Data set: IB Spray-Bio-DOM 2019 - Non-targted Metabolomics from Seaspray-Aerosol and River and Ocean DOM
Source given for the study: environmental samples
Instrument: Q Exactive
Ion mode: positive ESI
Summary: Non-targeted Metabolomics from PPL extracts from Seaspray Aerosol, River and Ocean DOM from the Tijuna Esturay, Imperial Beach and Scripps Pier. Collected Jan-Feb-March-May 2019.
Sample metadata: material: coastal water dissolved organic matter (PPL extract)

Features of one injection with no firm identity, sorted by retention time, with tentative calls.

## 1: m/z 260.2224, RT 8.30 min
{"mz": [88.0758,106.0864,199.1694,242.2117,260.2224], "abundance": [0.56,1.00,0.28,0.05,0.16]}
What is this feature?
[M+H]+ of C14H29NO3, probably N,N-bis(2-hydroxyethyl)decanamide, CCCCCCCCCC(=O)N(CCO)CCO. Class: Fatty Acyls.
Assigned peaks: m/z 88.0758 C4H10NO+; m/z 106.0864 C4H12NO2+ from *N(CCO)CCO; m/z 199.1694 C12H23O2+ loss of C2H7NO; m/z 242.2117 C14H28NO2+ loss of H2O; m/z 260.2224 C14H30NO3+ precursor
Candidates for C14H29NO3 [M+H]+, with the chance of each: 0.77 N,N-bis(2-hydroxyethyl)decanamide, CCCCCCCCCC(=O)N(CCO)CCO; 0.23 other

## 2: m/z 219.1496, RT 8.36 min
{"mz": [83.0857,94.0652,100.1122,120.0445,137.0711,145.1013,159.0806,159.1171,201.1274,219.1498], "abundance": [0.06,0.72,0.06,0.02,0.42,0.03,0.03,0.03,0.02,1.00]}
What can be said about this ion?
[M+H]+ of C13H18N2O, probably 1-cyclohexyl-3-phenylurea, O=C(Nc1ccccc1)NC1CCCCC1. Class: Benzene and substituted derivatives.
Assigned peaks: m/z 83.0857 C6H11+; m/z 94.0652 C6H8N+; m/z 100.1122 C6H14N+; m/z 137.0711 C7H9N2O+ loss of C6H10; m/z 145.1013 C11H13+ loss of C2H6N2O; m/z 159.1171 C12H15+ loss of CH4N2O; m/z 219.1498 C13H19N2O+ precursor
Candidates for C13H18N2O [M+H]+, with the chance of each: 0.77 1-cyclohexyl-3-phenylurea, O=C(Nc1ccccc1)NC1CCCCC1; 0.23 other

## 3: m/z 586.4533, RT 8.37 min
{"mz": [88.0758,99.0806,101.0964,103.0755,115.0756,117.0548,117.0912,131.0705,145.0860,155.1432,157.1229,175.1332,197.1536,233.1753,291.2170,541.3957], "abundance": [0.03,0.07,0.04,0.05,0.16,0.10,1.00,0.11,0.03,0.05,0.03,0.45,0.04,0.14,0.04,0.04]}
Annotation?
Likely formula C29H60O10 ([M+NH4]+, ion C29H64NO10+). Class: Organooxygen compounds.
Assigned peaks: m/z 99.0806 C6H11O+; m/z 101.0964 C6H13O+; m/z 103.0755 C5H11O2+; m/z 115.0756 C6H11O2+; m/z 117.0548 C5H9O3+; m/z 117.0912 C6H13O2+; m/z 131.0705 C6H11O3+; m/z 155.1432 C10H19O+; m/z 175.1332 C9H19O3+; m/z 197.1536 C12H21O2+; m/z 233.1753 C12H25O4+; m/z 291.2170 C15H31O5+
Candidates for C29H60O10 [M+NH4]+, with the chance of each: 0.35 CCOCC(C)OCC(C)OCC(C)OCC(C)OCC(C)OCC(C)OCC(C)OCC(C)OCC(C)O; 0.27 CCOC(C)COC(C)COC(C)COC(C)COC(C)COC(C)COC(C)COC(C)COC(C)CO; 0.38 other

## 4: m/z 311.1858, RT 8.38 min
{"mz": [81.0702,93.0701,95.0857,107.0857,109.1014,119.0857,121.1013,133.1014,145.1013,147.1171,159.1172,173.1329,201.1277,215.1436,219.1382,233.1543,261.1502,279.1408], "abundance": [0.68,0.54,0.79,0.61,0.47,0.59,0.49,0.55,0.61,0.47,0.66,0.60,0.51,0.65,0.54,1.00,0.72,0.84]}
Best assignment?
Likely formula C17H26O5 ([M+H]+, ion C17H27O5+).
Assigned peaks: m/z 81.0702 C6H9+; m/z 93.0701 C7H9+; m/z 95.0857 C7H11+; m/z 107.0857 C8H11+; m/z 109.1014 C8H13+; m/z 119.0857 C9H11+; m/z 121.1013 C9H13+; m/z 145.1013 C11H13+; m/z 147.1171 C11H15+; m/z 159.1172 C12H15+; m/z 173.1329 C13H17+; m/z 201.1277 C14H17O+; m/z 215.1436 C15H19O+ loss of C2H8O4; m/z 219.1382 C14H19O2+ loss of C3H8O3; m/z 233.1543 C15H21O2+ loss of C2H6O3

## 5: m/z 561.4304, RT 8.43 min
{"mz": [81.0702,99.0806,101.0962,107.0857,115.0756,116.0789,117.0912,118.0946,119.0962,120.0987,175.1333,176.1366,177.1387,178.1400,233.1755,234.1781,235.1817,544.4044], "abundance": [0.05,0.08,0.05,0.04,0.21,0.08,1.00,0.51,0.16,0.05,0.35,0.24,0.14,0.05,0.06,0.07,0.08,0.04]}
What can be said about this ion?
Fragments with one fitting formula: 117.0912 C6H13O2+, 115.0756 C6H11O2+, 99.0806 C6H11O+. No confident formula. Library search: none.

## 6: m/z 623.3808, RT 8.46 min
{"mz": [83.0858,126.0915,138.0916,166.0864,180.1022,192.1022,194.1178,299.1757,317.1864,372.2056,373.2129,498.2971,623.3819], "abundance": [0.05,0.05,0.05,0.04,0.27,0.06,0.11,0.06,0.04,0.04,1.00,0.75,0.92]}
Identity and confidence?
Likely formula C35H50N4O6 ([M+H]+, ion C35H51N4O6+). Class: Tetrapyrroles and derivatives.
Assigned peaks: m/z 83.0858 C6H11+; m/z 126.0915 C7H12NO+; m/z 138.0916 C8H12NO+; m/z 166.0864 C9H12NO2+; m/z 180.1022 C10H14NO2+; m/z 192.1022 C11H14NO2+; m/z 194.1178 C11H16NO2+; m/z 299.1757 C18H23N2O2+; m/z 317.1864 C18H25N2O3+; m/z 373.2129 C21H29N2O4+; m/z 498.2971 C28H40N3O5+; m/z 623.3819 C35H51N4O6+ precursor

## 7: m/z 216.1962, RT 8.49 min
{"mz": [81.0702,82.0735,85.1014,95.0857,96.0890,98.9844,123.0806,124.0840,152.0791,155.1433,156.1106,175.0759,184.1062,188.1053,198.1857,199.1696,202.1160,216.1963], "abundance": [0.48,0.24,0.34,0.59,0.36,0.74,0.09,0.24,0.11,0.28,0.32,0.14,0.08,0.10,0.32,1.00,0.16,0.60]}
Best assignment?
[M+H]+ of C12H25NO2; a weak lead is NAE 10:0, CCCCCCCCCC(=O)NCCO or something close to it.
Assigned peaks: m/z 81.0702 C6H9+; m/z 85.1014 C6H13+; m/z 95.0857 C7H11+; m/z 155.1433 C10H19O+ loss of C2H7NO; m/z 198.1857 C12H24NO+ loss of H2O; m/z 199.1696 C12H23O2+ loss of NH3; m/z 216.1963 C12H26NO2+ precursor
Candidates for C12H25NO2 [M+H]+, with the chance of each: 0.35 NAE 10:0, CCCCCCCCCC(=O)NCCO; 0.05 2-aminoethyl decanoate, CCCCCCCCCC(=O)OCCN; 0.60 other

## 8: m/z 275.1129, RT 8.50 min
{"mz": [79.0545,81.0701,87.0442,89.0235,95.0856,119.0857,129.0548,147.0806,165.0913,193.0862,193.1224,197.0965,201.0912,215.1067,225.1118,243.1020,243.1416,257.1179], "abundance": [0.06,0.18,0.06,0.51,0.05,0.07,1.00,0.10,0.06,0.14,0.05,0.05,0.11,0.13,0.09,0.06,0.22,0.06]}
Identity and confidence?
Ion formula probably C12H19O7+.
Assigned peaks: m/z 79.0545 C6H7+; m/z 81.0701 C6H9+; m/z 87.0442 C4H7O2+; m/z 89.0235 C3H5O3+; m/z 95.0856 C7H11+; m/z 119.0857 C9H11+; m/z 129.0548 C6H9O3+; m/z 147.0806 C10H11O+; m/z 165.0913 C10H13O2+; m/z 193.0862 C11H13O3+ loss of CH6O4
Candidates for C12H18O7 [M+H]+, with the chance of each: 0.37 C=CCOC(=O)OCCOCCOC(=O)OCC=C; 0.63 other

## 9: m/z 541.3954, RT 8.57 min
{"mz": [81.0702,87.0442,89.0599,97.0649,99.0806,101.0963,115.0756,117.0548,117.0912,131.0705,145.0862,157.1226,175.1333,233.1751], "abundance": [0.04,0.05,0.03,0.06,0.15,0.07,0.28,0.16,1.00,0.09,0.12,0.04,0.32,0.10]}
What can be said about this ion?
[M+H]+ of C27H56O10; best candidate, uncertain: PPG (9), CC(O)COC(C)COC(C)COC(C)COC(C)COC(C)COC(C)COC(C)COC(C)CO. Class: Organooxygen compounds.
Assigned peaks: m/z 81.0702 C6H9+; m/z 87.0442 C4H7O2+; m/z 97.0649 C6H9O+; m/z 99.0806 C6H11O+; m/z 101.0963 C6H13O+; m/z 115.0756 C6H11O2+; m/z 117.0548 C5H9O3+; m/z 117.0912 C6H13O2+; m/z 131.0705 C6H11O3+; m/z 145.0862 C7H13O3+; m/z 157.1226 C9H17O2+; m/z 175.1333 C9H19O3+; m/z 233.1751 C12H25O4+
Candidates for C27H56O10 [M+H]+, with the chance of each: 0.65 PPG (9), CC(O)COC(C)COC(C)COC(C)COC(C)COC(C)COC(C)COC(C)COC(C)CO; 0.35 other

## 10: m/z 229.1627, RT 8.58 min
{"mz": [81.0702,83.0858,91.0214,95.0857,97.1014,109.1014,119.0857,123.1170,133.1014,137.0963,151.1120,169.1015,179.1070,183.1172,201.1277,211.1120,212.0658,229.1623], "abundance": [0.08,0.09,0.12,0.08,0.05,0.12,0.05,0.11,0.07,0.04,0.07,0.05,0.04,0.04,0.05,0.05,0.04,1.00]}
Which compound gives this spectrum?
Ion formula probably C13H25OS+.
Assigned peaks: m/z 81.0702 C6H9+; m/z 83.0858 C6H11+; m/z 91.0214 C3H7OS+; m/z 95.0857 C7H11+; m/z 97.1014 C7H13+; m/z 109.1014 C8H13+; m/z 119.0857 C9H11+; m/z 123.1170 C9H15+; m/z 137.0963 C9H13O+ loss of C4H12S; m/z 151.1120 C10H15O+ loss of C3H10S; m/z 229.1623 C13H25OS+ precursor

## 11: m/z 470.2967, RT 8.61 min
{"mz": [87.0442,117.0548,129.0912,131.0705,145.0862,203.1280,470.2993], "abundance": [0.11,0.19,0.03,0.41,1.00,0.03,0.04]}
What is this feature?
Likely formula C21H40O10 ([M+NH4]+, ion C21H44NO10+).
Assigned peaks: m/z 87.0442 C4H7O2+; m/z 117.0548 C5H9O3+; m/z 131.0705 C6H11O3+; m/z 145.0862 C7H13O3+; m/z 470.2993 C21H44NO10+ precursor
Candidates for C21H40O10 [M+NH4]+, with the chance of each: 0.19 C=COCCOCCOCCOCCOCCOCCOCCOCCC(=O)OCC; 0.81 other

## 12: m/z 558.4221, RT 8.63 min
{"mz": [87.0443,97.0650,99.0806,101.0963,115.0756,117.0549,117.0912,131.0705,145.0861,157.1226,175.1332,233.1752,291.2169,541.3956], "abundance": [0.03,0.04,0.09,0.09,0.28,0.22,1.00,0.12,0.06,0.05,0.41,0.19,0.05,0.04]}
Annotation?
[M+NH4]+ of C27H56O10; best candidate, uncertain: PPG (9), CC(O)COC(C)COC(C)COC(C)COC(C)COC(C)COC(C)COC(C)COC(C)CO. Class: Organooxygen compounds.
Assigned peaks: m/z 99.0806 C6H11O+; m/z 101.0963 C6H13O+; m/z 115.0756 C6H11O2+; m/z 117.0549 C5H9O3+; m/z 117.0912 C6H13O2+; m/z 131.0705 C6H11O3+; m/z 145.0861 C7H13O3+; m/z 157.1226 C9H17O2+; m/z 175.1332 C9H19O3+; m/z 233.1752 C12H25O4+; m/z 291.2169 C15H31O5+
Candidates for C27H56O10 [M+NH4]+, with the chance of each: 0.66 PPG (9), CC(O)COC(C)COC(C)COC(C)COC(C)COC(C)COC(C)COC(C)COC(C)CO; 0.34 other

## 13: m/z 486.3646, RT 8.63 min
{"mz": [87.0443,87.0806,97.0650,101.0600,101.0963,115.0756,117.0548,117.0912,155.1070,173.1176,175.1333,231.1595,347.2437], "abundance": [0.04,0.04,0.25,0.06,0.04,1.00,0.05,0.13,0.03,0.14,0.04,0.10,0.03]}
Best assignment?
Likely formula C23H48O9 ([M+NH4]+, ion C23H52NO9+).
Assigned peaks: m/z 87.0443 C4H7O2+; m/z 97.0650 C6H9O+; m/z 101.0600 C5H9O2+; m/z 101.0963 C6H13O+; m/z 115.0756 C6H11O2+; m/z 117.0548 C5H9O3+; m/z 117.0912 C6H13O2+; m/z 173.1176 C9H17O3+; m/z 175.1333 C9H19O3+; m/z 231.1595 C12H23O4+

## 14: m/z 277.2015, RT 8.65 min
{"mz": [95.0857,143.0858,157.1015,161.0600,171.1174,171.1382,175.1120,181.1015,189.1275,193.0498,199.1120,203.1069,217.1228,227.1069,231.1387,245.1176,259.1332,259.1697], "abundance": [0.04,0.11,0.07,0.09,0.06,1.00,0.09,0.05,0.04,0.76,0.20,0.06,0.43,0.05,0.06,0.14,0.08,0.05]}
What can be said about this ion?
Likely formula C14H28O5 ([M+H]+, ion C14H29O5+).

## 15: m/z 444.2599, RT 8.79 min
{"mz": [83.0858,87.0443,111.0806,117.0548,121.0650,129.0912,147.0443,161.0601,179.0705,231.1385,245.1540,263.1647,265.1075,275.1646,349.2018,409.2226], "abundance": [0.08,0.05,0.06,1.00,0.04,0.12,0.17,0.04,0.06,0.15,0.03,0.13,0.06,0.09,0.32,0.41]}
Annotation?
Likely formula C22H34O8 ([M+NH4]+, ion C22H38NO8+).
Assigned peaks: m/z 83.0858 C6H11+; m/z 87.0443 C4H7O2+; m/z 111.0806 C7H11O+; m/z 117.0548 C5H9O3+; m/z 121.0650 C8H9O+; m/z 129.0912 C7H13O2+; m/z 147.0443 C9H7O2+; m/z 179.0705 C10H11O3+; m/z 231.1385 C15H19O2+; m/z 263.1647 C16H23O3+; m/z 349.2018 C20H29O5+ loss of C2H9NO3; m/z 409.2226 C22H33O7+ loss of H2O + NH3

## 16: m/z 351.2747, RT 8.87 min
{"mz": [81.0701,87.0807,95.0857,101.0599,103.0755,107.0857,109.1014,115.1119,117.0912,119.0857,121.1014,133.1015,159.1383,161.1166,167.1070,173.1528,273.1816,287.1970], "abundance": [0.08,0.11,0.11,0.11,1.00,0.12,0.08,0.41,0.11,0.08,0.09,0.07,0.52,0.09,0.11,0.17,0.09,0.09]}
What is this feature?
Likely formula C18H38O6 ([M+H]+, ion C18H39O6+).
Assigned peaks: m/z 81.0701 C6H9+; m/z 87.0807 C5H11O+; m/z 95.0857 C7H11+; m/z 101.0599 C5H9O2+; m/z 103.0755 C5H11O2+; m/z 107.0857 C8H11+; m/z 109.1014 C8H13+; m/z 115.1119 C7H15O+; m/z 117.0912 C6H13O2+; m/z 119.0857 C9H11+; m/z 121.1014 C9H13+; m/z 159.1383 C9H19O2+; m/z 161.1166 C8H17O3+; m/z 167.1070 C10H15O2+

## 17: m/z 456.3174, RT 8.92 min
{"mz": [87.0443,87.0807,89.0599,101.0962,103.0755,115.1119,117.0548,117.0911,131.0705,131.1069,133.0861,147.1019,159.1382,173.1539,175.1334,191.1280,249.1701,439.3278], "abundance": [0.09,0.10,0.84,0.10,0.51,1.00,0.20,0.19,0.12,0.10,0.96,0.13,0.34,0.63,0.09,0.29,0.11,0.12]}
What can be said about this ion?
Ion formula probably C21H46NO9+. This ion alone may not settle the call.
Assigned peaks: m/z 87.0443 C4H7O2+; m/z 87.0807 C5H11O+; m/z 89.0599 C4H9O2+; m/z 101.0962 C6H13O+; m/z 103.0755 C5H11O2+; m/z 115.1119 C7H15O+; m/z 117.0548 C5H9O3+; m/z 117.0911 C6H13O2+; m/z 131.0705 C6H11O3+; m/z 131.1069 C7H15O2+; m/z 147.1019 C7H15O3+; m/z 159.1382 C9H19O2+; m/z 173.1539 C10H21O2+; m/z 175.1334 C9H19O3+; m/z 191.1280 C9H19O4+; m/z 249.1701 C12H25O5+

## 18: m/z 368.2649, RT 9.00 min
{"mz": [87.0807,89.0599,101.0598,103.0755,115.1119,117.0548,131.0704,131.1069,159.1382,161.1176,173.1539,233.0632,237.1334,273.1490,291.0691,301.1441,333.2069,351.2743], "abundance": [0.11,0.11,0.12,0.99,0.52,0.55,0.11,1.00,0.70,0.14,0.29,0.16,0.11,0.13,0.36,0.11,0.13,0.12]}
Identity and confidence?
Likely formula C17H34O7 ([M+NH4]+, ion C17H38NO7+).
Assigned peaks: m/z 87.0807 C5H11O+; m/z 89.0599 C4H9O2+; m/z 101.0598 C5H9O2+; m/z 103.0755 C5H11O2+; m/z 115.1119 C7H15O+; m/z 117.0548 C5H9O3+; m/z 131.0704 C6H11O3+; m/z 131.1069 C7H15O2+; m/z 159.1382 C9H19O2+; m/z 161.1176 C8H17O3+; m/z 173.1539 C10H21O2+; m/z 237.1334 C10H21O6+

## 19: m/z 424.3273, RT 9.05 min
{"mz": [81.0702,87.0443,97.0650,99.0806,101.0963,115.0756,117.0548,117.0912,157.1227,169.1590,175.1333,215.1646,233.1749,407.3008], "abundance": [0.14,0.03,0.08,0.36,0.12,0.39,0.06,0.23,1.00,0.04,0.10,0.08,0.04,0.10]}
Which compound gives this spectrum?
[M+NH4]+ of C21H42O7; best candidate, uncertain: C=CCOCC(C)OCC(C)OCC(C)OCC(C)OCC(C)OCC(C)O. Class: Organooxygen compounds.
Assigned peaks: m/z 81.0702 C6H9+; m/z 97.0650 C6H9O+; m/z 99.0806 C6H11O+; m/z 101.0963 C6H13O+; m/z 115.0756 C6H11O2+; m/z 117.0548 C5H9O3+; m/z 117.0912 C6H13O2+; m/z 157.1227 C9H17O2+; m/z 175.1333 C9H19O3+; m/z 215.1646 C12H23O3+; m/z 407.3008 C21H43O7+ loss of NH3
Candidates for C21H42O7 [M+NH4]+, with the chance of each: 0.62 C=CCOCC(C)OCC(C)OCC(C)OCC(C)OCC(C)OCC(C)O; 0.38 other

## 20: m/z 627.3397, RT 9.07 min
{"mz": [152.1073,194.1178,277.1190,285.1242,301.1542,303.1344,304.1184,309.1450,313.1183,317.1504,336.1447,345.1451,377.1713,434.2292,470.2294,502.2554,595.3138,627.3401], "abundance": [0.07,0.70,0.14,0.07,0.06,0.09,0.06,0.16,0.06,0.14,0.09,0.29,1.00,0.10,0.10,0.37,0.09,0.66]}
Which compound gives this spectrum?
Ion formula probably C33H47N4O8+.
Assigned peaks: m/z 152.1073 C9H14NO+; m/z 194.1178 C11H16NO2+; m/z 277.1190 C14H17N2O4+; m/z 285.1242 C16H17N2O3+; m/z 301.1542 C17H21N2O3+; m/z 303.1344 C16H19N2O4+; m/z 304.1184 C16H18NO5+; m/z 309.1450 C15H21N2O5+; m/z 313.1183 C17H17N2O4+; m/z 317.1504 C17H21N2O4+; m/z 336.1447 C17H22NO6+; m/z 345.1451 C18H21N2O5+; m/z 377.1713 C19H25N2O6+; m/z 434.2292 C22H32N3O6+; m/z 470.2294 C25H32N3O6+; m/z 502.2554 C26H36N3O7+; m/z 595.3138 C32H43N4O7+ loss of CH4O; m/z 627.3401 C33H47N4O8+ precursor

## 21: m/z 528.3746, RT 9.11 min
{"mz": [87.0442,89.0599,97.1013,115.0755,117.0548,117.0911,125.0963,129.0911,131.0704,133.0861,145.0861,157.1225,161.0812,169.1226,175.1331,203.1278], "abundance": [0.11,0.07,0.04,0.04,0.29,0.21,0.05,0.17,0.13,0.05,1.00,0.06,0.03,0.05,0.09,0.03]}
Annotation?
Likely formula C25H50O10 ([M+NH4]+, ion C25H54NO10+).
Assigned peaks: m/z 87.0442 C4H7O2+; m/z 89.0599 C4H9O2+; m/z 97.1013 C7H13+; m/z 117.0548 C5H9O3+; m/z 117.0911 C6H13O2+; m/z 125.0963 C8H13O+; m/z 129.0911 C7H13O2+; m/z 131.0704 C6H11O3+; m/z 145.0861 C7H13O3+; m/z 157.1225 C9H17O2+; m/z 169.1226 C10H17O2+; m/z 175.1331 C9H19O3+

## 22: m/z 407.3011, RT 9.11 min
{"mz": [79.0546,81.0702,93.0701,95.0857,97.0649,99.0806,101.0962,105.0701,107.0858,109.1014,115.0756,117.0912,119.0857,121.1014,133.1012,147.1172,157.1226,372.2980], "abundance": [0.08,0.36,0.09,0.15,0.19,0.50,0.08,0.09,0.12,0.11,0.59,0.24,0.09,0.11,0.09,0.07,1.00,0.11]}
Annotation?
Likely formula C21H42O7 ([M+H]+, ion C21H43O7+).
Assigned peaks: m/z 79.0546 C6H7+; m/z 81.0702 C6H9+; m/z 93.0701 C7H9+; m/z 95.0857 C7H11+; m/z 97.0649 C6H9O+; m/z 99.0806 C6H11O+; m/z 101.0962 C6H13O+; m/z 105.0701 C8H9+; m/z 107.0858 C8H11+; m/z 109.1014 C8H13+; m/z 115.0756 C6H11O2+; m/z 117.0912 C6H13O2+; m/z 119.0857 C9H11+; m/z 121.1014 C9H13+; m/z 147.1172 C11H15+; m/z 157.1226 C9H17O2+
Candidates for C21H42O7 [M+H]+, with the chance of each: 0.46 C=CCOCC(C)OCC(C)OCC(C)OCC(C)OCC(C)OCC(C)O; 0.54 other

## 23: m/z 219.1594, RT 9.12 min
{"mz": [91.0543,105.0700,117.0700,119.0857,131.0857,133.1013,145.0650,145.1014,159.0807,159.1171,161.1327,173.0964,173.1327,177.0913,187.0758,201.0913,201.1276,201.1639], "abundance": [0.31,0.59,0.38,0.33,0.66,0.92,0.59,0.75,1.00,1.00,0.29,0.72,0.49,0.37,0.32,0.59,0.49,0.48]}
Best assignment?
Likely formula C11H22O4 ([M+H]+, ion C11H23O4+).

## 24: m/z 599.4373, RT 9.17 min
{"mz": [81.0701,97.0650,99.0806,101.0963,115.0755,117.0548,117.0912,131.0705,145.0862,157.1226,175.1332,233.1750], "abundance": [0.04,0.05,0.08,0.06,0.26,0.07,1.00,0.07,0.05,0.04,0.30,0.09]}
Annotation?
[M+H]+ of C30H62O11; best candidate, uncertain: PPG (10), CC(O)COC(C)COC(C)COC(C)COC(C)COC(C)COC(C)COC(C)COC(C)COC(C)CO. Class: Organooxygen compounds.
Assigned peaks: m/z 97.0650 C6H9O+; m/z 99.0806 C6H11O+; m/z 101.0963 C6H13O+; m/z 115.0755 C6H11O2+; m/z 117.0548 C5H9O3+; m/z 117.0912 C6H13O2+; m/z 131.0705 C6H11O3+; m/z 145.0862 C7H13O3+; m/z 175.1332 C9H19O3+; m/z 233.1750 C12H25O4+
Candidates for C30H62O11 [M+H]+, with the chance of each: 0.51 PPG (10), CC(O)COC(C)COC(C)COC(C)COC(C)COC(C)COC(C)COC(C)COC(C)COC(C)CO; 0.09 CC(O)COC(C)COC(C)COC(C)COC(C)COCC(C)OCC(C)OCC(C)OCC(C)OCC(C)O; 0.40 other

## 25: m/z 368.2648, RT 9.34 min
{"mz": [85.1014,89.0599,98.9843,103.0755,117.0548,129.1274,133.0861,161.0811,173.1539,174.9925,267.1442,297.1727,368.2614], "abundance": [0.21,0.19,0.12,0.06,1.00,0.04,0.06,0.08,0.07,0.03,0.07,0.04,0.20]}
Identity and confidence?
[M+NH4]+ of C17H34O7, probably CCCCCCOCCOCCOCCOCCOCC(=O)OC. Class: Carboxylic acids and derivatives.
Assigned peaks: m/z 85.1014 C6H13+ from *CCCCCC; m/z 89.0599 C4H9O2+; m/z 103.0755 C5H11O2+; m/z 117.0548 C5H9O3+ from *CCOCC(=O)OC; m/z 129.1274 C8H17O+ from *CCOCCCCCC; m/z 161.0811 C7H13O4+ from *CCOCCOCC(=O)OC; m/z 173.1539 C10H21O2+ from *CCOCCOCCCCCC; m/z 267.1442 C11H23O7+ from *OCCOCCOCCOCCOCC(=O)OC; m/z 368.2614 C17H38NO7+ precursor
Candidates for C17H34O7 [M+NH4]+, with the chance of each: 0.73 CCCCCCOCCOCCOCCOCCOCC(=O)OC; 0.27 other
